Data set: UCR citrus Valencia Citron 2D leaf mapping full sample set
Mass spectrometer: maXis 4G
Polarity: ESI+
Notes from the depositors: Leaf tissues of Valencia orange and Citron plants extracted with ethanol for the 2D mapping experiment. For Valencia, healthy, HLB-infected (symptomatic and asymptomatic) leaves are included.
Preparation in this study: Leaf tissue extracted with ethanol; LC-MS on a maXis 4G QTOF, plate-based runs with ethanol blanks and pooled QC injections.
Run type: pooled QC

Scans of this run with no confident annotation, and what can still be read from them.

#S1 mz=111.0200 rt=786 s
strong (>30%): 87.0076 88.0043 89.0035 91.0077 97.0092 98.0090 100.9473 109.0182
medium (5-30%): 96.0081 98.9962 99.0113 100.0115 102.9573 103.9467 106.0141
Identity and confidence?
No annotation.

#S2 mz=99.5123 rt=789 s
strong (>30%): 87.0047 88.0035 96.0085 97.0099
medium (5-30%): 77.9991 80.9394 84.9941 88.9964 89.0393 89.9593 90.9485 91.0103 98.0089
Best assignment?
No confident match or formula.

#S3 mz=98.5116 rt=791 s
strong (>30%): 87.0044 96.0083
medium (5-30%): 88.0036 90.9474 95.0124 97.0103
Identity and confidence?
Not annotated.

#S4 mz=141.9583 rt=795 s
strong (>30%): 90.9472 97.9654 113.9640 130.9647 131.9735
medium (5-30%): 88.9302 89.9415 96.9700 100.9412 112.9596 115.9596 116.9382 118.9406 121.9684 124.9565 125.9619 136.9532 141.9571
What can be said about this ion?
Likely inorganic or metal-containing ion. Estimated probability 0.80.

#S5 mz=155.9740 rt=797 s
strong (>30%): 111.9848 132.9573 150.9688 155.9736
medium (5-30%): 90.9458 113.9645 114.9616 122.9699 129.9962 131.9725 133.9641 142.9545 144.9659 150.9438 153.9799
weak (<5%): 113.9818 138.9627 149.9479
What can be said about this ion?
Likely inorganic or metal-containing ion. Estimated probability 0.80.

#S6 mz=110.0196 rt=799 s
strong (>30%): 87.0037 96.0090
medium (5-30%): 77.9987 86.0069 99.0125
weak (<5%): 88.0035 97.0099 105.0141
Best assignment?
Likely magnesium adduct ion: MgC2H7O2Na+. Estimated probability 0.81.

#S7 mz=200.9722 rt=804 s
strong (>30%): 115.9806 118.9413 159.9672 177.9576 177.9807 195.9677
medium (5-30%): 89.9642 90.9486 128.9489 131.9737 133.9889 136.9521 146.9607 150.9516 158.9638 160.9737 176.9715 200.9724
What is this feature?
Likely inorganic or metal-containing ion. Estimated probability 0.80.

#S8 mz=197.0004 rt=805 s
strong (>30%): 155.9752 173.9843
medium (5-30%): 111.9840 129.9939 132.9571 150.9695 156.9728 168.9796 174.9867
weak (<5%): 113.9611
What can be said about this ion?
Likely inorganic or metal-containing ion. Estimated probability 0.80.
